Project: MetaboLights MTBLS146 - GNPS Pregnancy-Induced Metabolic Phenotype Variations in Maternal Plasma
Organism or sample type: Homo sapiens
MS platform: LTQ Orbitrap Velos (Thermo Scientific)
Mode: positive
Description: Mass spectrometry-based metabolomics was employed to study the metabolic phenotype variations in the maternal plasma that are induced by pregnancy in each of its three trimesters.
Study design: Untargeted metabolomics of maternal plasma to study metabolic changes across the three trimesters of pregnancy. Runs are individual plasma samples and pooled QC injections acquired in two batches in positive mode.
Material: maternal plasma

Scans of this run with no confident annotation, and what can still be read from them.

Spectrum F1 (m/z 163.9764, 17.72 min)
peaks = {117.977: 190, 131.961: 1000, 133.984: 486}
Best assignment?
Reads as iron adduct ion (FeC3H8O4+). This scan alone may not settle the call.

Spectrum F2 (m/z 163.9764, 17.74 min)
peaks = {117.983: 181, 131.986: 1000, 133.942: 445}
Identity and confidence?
Reads as nickel adduct ion (NiC7H6O+). This scan alone may not settle the call.

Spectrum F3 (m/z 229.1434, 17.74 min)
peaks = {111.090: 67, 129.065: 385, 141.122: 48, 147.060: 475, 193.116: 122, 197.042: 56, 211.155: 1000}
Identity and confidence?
Composition C12H21O4+; not identified further. This scan alone may not settle the call. Much of the strong signal is not assigned to this ion.

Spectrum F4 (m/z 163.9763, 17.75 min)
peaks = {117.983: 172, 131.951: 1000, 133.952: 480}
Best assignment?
Likely inorganic or metal-containing ion. This scan alone may not settle the call.

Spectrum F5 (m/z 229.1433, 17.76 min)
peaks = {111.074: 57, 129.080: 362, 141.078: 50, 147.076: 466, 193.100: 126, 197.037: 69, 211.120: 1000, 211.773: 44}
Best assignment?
Best ion formula, uncertain: C12H21O4+. This scan alone may not settle the call. Much of the strong signal is not assigned to this ion.

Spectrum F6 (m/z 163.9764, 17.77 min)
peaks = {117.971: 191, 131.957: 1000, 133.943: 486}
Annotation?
Reads as iron adduct ion (FeC3H8O4+). This scan alone may not settle the call.

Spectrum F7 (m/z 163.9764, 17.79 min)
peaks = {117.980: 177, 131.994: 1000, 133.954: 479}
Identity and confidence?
Reads as nickel adduct ion (NiC7H6O+). This scan alone may not settle the call.

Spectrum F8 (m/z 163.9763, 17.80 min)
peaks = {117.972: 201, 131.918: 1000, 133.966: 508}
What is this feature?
Likely inorganic or metal-containing ion. This scan alone may not settle the call.

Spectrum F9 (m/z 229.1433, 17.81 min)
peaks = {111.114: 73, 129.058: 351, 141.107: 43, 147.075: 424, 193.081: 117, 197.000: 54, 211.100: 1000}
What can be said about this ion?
Best ion formula, uncertain: C12H21O4+. This scan alone may not settle the call. Much of the strong signal is not assigned to this ion.

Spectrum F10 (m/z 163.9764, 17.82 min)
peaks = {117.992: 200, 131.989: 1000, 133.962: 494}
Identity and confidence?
Likely inorganic or metal-containing ion. This scan alone may not settle the call.

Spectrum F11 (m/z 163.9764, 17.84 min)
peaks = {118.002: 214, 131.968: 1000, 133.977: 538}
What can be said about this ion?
Likely inorganic or metal-containing ion. This scan alone may not settle the call.

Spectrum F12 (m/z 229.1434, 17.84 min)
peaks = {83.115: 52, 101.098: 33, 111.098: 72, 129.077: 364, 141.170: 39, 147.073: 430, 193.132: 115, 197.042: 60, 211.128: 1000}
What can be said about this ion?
Best ion formula, uncertain: C12H21O4+. This scan alone may not settle the call. Much of the strong signal is not assigned to this ion.

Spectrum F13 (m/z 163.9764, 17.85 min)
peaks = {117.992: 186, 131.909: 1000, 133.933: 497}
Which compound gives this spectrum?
Likely inorganic or metal-containing ion.

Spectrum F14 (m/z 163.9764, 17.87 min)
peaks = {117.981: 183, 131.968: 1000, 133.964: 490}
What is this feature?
Likely inorganic or metal-containing ion. This scan alone may not settle the call.

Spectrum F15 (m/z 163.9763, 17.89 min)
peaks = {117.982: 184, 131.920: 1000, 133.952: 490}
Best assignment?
Likely inorganic or metal-containing ion.

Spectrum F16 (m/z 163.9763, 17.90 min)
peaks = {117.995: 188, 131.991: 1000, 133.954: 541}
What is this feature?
Likely inorganic or metal-containing ion. This scan alone may not settle the call.

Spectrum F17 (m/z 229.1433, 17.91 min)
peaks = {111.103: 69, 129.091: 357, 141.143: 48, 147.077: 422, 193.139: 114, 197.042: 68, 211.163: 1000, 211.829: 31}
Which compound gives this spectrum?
Best ion formula, uncertain: C12H21O4+. This scan alone may not settle the call. Much of the strong signal is not assigned to this ion.

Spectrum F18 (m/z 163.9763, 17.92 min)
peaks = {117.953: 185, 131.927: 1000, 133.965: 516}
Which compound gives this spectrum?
Likely inorganic or metal-containing ion. This scan alone may not settle the call.

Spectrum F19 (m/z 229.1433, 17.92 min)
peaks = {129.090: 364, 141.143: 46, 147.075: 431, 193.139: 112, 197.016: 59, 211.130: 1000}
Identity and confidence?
Best ion formula, uncertain: C12H21O4+. This scan alone may not settle the call.

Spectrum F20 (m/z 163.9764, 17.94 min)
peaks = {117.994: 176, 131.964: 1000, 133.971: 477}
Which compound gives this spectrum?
Likely inorganic or metal-containing ion. This scan alone may not settle the call.

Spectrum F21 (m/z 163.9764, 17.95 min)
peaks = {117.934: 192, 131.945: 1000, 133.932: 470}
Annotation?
Likely inorganic or metal-containing ion. This scan alone may not settle the call.

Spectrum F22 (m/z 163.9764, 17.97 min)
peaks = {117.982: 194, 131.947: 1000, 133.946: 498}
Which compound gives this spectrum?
Likely inorganic or metal-containing ion. This scan alone may not settle the call.

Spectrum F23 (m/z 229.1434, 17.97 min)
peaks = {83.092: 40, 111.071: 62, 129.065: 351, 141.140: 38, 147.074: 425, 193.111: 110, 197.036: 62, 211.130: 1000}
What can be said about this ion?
C12H21O4+; most likely C12H20O4 as [M+H]+. No structure assigned.

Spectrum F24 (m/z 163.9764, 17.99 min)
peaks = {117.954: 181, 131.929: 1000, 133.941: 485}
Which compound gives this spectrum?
Likely inorganic or metal-containing ion. This scan alone may not settle the call.

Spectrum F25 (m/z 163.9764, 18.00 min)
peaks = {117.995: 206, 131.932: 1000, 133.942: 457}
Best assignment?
Likely inorganic or metal-containing ion. This scan alone may not settle the call.
